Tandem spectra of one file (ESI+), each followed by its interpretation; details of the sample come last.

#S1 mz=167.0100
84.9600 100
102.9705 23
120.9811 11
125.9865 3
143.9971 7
Reads as calcium adduct ion (CaC3H8N2O2Na+). (p = 0.86). RT 44 s.

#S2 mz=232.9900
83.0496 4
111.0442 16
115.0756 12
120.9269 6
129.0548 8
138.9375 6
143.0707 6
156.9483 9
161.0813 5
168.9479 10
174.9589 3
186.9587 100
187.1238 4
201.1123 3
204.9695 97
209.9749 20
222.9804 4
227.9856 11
Likely inorganic or metal-containing ion. (p = 0.80). RT 44 s.

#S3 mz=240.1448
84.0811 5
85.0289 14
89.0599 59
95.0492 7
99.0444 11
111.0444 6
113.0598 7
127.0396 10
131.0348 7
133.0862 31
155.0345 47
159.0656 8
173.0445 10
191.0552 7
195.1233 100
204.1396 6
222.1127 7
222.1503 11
Composition C9H22NO6+; not identified further. A better scan would help confirm this. (p = 0.94). RT 47 s.
Peak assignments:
  85.0289 C4H5O2+
  89.0599 C4H9O2+
  95.0492 C6H7O+
  99.0444 C5H7O2+
  111.0444 C6H7O2+
  113.0598 C6H9O2+
  127.0396 C6H7O3+
  131.0348 C5H7O4+
  133.0862 C6H13O3+
  159.0656 C7H11O4+
  195.1233 C8H19O5+

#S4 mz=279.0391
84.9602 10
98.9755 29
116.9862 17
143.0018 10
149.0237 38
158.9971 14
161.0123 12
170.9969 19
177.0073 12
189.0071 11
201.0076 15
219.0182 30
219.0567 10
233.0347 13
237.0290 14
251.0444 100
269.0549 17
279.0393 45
Reads as calcium adduct ion (CaC8H15O8+). (p = 0.87). RT 47 s.

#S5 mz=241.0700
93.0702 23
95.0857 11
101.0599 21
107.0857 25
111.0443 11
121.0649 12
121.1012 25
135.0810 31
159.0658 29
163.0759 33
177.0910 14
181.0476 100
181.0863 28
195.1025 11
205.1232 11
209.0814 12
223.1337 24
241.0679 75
Small ions: 159.0658 C7H11O4+, 135.0810 C9H11O+, 121.0649 C8H9O+, 111.0443 C6H7O2+, 107.0857 C8H11+, 101.0599 C5H9O2+, 95.0857 C7H11+, 93.0702 C7H9+. No confident formula. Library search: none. RT 47 s.

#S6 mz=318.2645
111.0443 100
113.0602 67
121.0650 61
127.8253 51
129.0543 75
Tentative composition C17H36NO4+. (p = 0.62). RT 48 s.
Structure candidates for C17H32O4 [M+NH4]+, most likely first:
  6-oxo-6-undecoxyhexanoic acid, CCCCCCCCCCCOC(=O)CCCCC(=O)O (in silico) (0.07)
  6-(9-methyldecoxy)-6-oxohexanoic acid, CC(C)CCCCCCCCOC(=O)CCCCC(=O)O (0.06)
  6-O-decyl 1-O-methyl hexanedioate, CCCCCCCCCCOC(=O)CCCCC(=O)OC (in silico) (0.03)
  none of these (0.84)
Peak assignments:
  111.0443 C6H7O2+
  113.0602 C6H9O2+
  121.0650 C8H9O+
  129.0543 C6H9O3+

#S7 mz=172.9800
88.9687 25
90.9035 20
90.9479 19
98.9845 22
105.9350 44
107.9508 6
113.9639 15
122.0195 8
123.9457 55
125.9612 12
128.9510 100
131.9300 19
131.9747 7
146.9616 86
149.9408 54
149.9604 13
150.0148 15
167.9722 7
Likely inorganic or metal-containing ion. (p = 0.80). RT 49 s.

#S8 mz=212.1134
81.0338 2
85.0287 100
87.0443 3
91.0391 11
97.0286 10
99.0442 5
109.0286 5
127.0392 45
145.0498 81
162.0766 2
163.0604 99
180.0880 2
[M+NH4]+ of C7H14O6; a weak lead is Methyl beta-galactoside, COC1OC(CO)C(O)C(O)C1O or something close to it. (p = 0.51). RT 51 s.
Structure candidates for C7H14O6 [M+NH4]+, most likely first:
  Methyl beta-galactoside, COC1OC(CO)C(O)C(O)C1O (0.51)
  1-(5-hydroxy-4-methoxy-1,3-dioxan-2-yl)ethane-1,2-diol, COC1OC(C(O)CO)OCC1O (0.11)
  none of these (0.38)
Peak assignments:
  85.0287 C4H5O2+
  91.0391 C3H7O3+
  97.0286 C5H5O2+
  99.0442 C5H7O2+
  109.0286 C6H5O2+
  127.0392 C6H7O3+
  145.0498 C6H9O4+
  163.0604 C6H11O5+

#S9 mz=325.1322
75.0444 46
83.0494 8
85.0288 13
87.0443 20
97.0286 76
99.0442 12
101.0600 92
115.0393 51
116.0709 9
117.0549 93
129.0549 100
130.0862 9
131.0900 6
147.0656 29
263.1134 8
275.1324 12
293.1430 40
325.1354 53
Small ions: 147.0656 C6H11O4+, 130.0862 C6H12NO2+, 129.0549 C6H9O3+, 117.0549 C5H9O3+, 116.0709 C5H10NO2+, 115.0393 C5H7O3+, 101.0600 C5H9O2+, 99.0442 C5H7O2+, 97.0286 C5H5O2+, 87.0443 C4H7O2+, 85.0288 C4H5O2+, 83.0494 C5H7O+, 75.0444 C3H7O2+. Candidate ion formulas, none certain: C13H25O7S+ (score 0.41, explains 87%). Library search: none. RT 53 s.

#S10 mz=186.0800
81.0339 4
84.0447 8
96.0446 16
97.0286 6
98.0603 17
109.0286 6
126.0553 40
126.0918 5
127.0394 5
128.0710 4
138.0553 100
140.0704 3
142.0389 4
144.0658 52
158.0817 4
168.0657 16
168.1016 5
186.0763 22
No confident formula. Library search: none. RT 54 s.

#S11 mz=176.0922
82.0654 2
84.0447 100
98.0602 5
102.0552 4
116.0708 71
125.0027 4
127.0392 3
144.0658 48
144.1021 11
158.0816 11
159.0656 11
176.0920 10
Tentatively dimethyl 2-aminopentanedioate, COC(=O)CCC(N)C(=O)OC (C7H13NO4, [M+H]+). (p = 0.70). RT 58 s.
Structure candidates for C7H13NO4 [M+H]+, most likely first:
  dimethyl 2-aminopentanedioate, COC(=O)CCC(N)C(=O)OC (0.70)
  none of these (0.30)
Peak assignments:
  84.0447 C4H6NO+
  98.0602 C5H8NO+
  116.0708 C5H10NO2+
  144.0658 C6H10NO3+
  158.0816 C7H12NO3+
  159.0656 C7H11O4+
  176.0920 C7H14NO4+ (precursor)

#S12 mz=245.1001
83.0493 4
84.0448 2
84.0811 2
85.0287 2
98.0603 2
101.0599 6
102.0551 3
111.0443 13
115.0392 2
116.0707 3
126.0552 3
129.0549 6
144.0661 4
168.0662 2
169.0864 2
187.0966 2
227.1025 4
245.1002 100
Small ions: 168.0662 C8H10NO3+, 126.0552 C6H8NO2+, 116.0707 C5H10NO2+, 102.0551 C4H8NO2+, 101.0599 C5H9O2+, 98.0603 C5H8NO+, 84.0811 C5H10N+, 84.0448 C4H6NO+, 83.0493 C5H7O+. Often a marker: 84.0811 (lysine or pipecolate immonium), 84.0448 (glutamate or glutamine fragment); isomers are possible. No confident formula. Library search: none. RT 58 s.

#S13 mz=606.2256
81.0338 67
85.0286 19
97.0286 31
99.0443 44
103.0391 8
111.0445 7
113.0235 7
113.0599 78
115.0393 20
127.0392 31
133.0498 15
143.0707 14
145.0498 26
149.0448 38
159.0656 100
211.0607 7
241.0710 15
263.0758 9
Ion C22H40NO18+, likely [M+NH4]+ of C22H36O18; structure open. (p = 0.87). RT 59 s.
Peak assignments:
  81.0338 C5H5O+
  85.0286 C4H5O2+
  97.0286 C5H5O2+
  99.0443 C5H7O2+
  103.0391 C4H7O3+
  111.0445 C6H7O2+
  113.0235 C5H5O3+
  113.0599 C6H9O2+
  115.0393 C5H7O3+
  127.0392 C6H7O3+
  133.0498 C5H9O4+
  143.0707 C7H11O3+
  145.0498 C6H9O4+
  149.0448 C5H9O5+
  159.0656 C7H11O4+
  211.0607 C10H11O5+
  241.0710 C11H13O6+
  263.0758 C10H15O8+

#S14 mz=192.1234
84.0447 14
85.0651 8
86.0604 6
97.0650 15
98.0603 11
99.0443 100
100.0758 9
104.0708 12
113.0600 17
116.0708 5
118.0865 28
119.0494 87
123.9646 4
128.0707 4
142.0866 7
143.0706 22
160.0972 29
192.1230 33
Ion C8H18NO4+, likely [M+H]+ of C8H17NO4; structure open. (p = 0.82). RT 59 s.
Peak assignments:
  84.0447 C4H6NO+
  85.0651 C5H9O+
  86.0604 C4H8NO+
  97.0650 C6H9O+
  98.0603 C5H8NO+
  99.0443 C5H7O2+
  100.0758 C5H10NO+
  104.0708 C4H10NO2+
  113.0600 C6H9O2+
  116.0708 C5H10NO2+
  118.0865 C5H12NO2+
  142.0866 C7H12NO2+
  143.0706 C7H11O3+
  160.0972 C7H14NO3+
  192.1230 C8H18NO4+ (precursor)

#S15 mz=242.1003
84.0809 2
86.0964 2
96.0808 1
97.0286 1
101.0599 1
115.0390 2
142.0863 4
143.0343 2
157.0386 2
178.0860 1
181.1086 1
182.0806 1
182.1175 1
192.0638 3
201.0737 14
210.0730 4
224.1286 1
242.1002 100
Tentative composition C9H17NNaO5+. A better scan would help confirm this. (p = 0.71). RT 59 s.
Peak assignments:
  84.0809 C5H10N+
  86.0964 C5H12N+
  96.0808 C6H10N+
  97.0286 C5H5O2+
  101.0599 C5H9O2+
  115.0390 C5H7O3+
  142.0863 C7H12NO2+
  143.0343 C6H7O4+
  182.0806 C9H12NO3+
  201.0737 C7H14NaO5+
  242.1002 C9H17NNaO5+ (precursor)

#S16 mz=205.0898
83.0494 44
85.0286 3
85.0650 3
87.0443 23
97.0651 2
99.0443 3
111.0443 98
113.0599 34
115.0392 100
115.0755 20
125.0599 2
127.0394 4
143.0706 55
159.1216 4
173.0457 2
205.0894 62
Tentative composition C9H17O3S+. (p = 0.60). RT 60 s.
Structure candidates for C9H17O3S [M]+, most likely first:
  COC(=O)CCC(=O)CC[S+](C)C (in silico) (0.14)
  none of these (0.86)
Peak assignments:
  83.0494 C5H7O+
  87.0443 C4H7O2+
  111.0443 C6H7O2+
  113.0599 C6H9O2+
  115.0392 C5H7O3+
  115.0755 C6H11O2+
  127.0394 C6H7O3+
  143.0706 C7H11O3+
  205.0894 C9H17O3S+ (precursor)

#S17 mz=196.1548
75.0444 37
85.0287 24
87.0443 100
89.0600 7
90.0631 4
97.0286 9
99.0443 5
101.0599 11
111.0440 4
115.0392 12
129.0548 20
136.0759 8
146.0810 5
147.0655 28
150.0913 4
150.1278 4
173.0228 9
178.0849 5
Tentative composition C8H22NO4+. (p = 0.68). RT 61 s.
Peak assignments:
  75.0444 C3H7O2+
  85.0287 C4H5O2+
  87.0443 C4H7O2+
  89.0600 C4H9O2+
  99.0443 C5H7O2+
  101.0599 C5H9O2+

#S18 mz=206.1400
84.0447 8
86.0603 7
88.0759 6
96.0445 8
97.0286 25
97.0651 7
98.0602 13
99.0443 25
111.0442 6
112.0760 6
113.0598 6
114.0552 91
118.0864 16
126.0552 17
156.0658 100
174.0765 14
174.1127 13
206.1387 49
Composition C9H20NO4+; not identified further. RT 63 s.

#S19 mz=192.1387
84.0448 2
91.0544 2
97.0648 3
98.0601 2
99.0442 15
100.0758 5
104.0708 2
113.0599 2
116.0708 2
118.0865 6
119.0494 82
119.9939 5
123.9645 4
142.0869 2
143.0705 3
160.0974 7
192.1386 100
Composition C12H18NO+; not identified further. A better scan would help confirm this. (p = 0.98). RT 64 s.
Peak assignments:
  100.0758 C5H10NO+
  119.0494 C8H7O+
  192.1386 C12H18NO+ (precursor)

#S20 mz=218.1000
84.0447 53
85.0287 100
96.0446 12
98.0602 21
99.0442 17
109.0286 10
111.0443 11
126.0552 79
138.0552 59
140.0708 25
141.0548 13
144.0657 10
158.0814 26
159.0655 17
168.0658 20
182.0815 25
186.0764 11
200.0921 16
Ion C9H16NO5+, likely [M+H]+ of C9H15NO5; structure open. (p = 0.77). RT 65 s.
Peak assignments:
  84.0447 C4H6NO+
  85.0287 C4H5O2+
  96.0446 C5H6NO+
  98.0602 C5H8NO+
  99.0442 C5H7O2+
  109.0286 C6H5O2+
  111.0443 C6H7O2+
  126.0552 C6H8NO2+
  138.0552 C7H8NO2+
  140.0708 C7H10NO2+
  141.0548 C7H9O3+
  144.0657 C6H10NO3+
  158.0814 C7H12NO3+
  159.0655 C7H11O4+
  168.0658 C8H10NO3+
  182.0815 C9H12NO3+
  186.0764 C8H12NO4+
  200.0921 C9H14NO4+

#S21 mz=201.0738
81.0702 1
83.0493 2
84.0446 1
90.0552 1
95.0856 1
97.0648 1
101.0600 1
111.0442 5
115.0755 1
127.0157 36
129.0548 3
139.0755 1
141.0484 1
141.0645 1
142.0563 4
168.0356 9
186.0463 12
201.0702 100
Small ions: 129.0548 C6H9O3+. No confident formula. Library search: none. RT 65 s.

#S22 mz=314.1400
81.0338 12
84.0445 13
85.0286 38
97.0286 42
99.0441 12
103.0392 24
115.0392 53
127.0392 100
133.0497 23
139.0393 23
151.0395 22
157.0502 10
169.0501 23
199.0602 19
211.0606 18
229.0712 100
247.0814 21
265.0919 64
Small ions: 169.0501 C8H9O4+, 157.0502 C7H9O4+, 139.0393 C7H7O3+, 133.0497 C5H9O4+, 127.0392 C6H7O3+, 115.0392 C5H7O3+, 103.0392 C4H7O3+, 99.0441 C5H7O2+, 97.0286 C5H5O2+, 85.0286 C4H5O2+, 84.0445 C4H6NO+, 81.0338 C5H5O+. No confident formula. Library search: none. RT 65 s.

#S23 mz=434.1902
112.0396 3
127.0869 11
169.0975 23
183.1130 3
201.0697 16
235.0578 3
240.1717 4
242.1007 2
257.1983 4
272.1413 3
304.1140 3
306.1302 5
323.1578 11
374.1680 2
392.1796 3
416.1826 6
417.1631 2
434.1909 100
Ion C17H32N5O4S2+, likely [M+H]+ of C17H31N5O4S2; structure open. (p = 0.85). RT 68 s.
Peak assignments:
  112.0396 C5H6NO2+
  127.0869 C6H11N2O+
  169.0975 C8H13N2O2+
  183.1130 C9H15N2O2+
  240.1717 C12H22N3O2+
  242.1007 C15H16NS+
  257.1983 C12H25N4O2+
  306.1302 C12H24N3O2S2+
  323.1578 C12H27N4O2S2+
  374.1680 C15H28N5O2S2+
  392.1796 C15H30N5O3S2+
  417.1631 C17H29N4O4S2+
  434.1909 C17H32N5O4S2+ (precursor)

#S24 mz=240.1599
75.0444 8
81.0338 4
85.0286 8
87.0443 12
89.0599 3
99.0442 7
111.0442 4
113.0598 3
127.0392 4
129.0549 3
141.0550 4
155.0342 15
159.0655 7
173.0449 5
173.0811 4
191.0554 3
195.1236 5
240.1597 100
Tentative composition C13H22NO3+. A better scan would help confirm this. (p = 0.89). RT 69 s.
Peak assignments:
  75.0444 C3H7O2+
  81.0338 C5H5O+
  85.0286 C4H5O2+
  87.0443 C4H7O2+
  99.0442 C5H7O2+
  111.0442 C6H7O2+
  113.0598 C6H9O2+
  127.0392 C6H7O3+
  129.0549 C6H9O3+
  141.0550 C7H9O3+
  240.1597 C13H22NO3+ (precursor)

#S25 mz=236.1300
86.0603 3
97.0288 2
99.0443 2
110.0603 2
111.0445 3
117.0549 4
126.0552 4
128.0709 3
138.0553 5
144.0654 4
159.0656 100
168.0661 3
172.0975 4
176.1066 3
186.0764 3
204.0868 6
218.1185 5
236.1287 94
Tentative composition C13H18NO3+. RT 70 s.

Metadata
Source given for the study: environmental samples
MS platform: Q Exactive
Material: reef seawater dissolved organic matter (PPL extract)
Setting: coral reef, Moorea
Extract: solid-phase extraction (PPL)
Dataset: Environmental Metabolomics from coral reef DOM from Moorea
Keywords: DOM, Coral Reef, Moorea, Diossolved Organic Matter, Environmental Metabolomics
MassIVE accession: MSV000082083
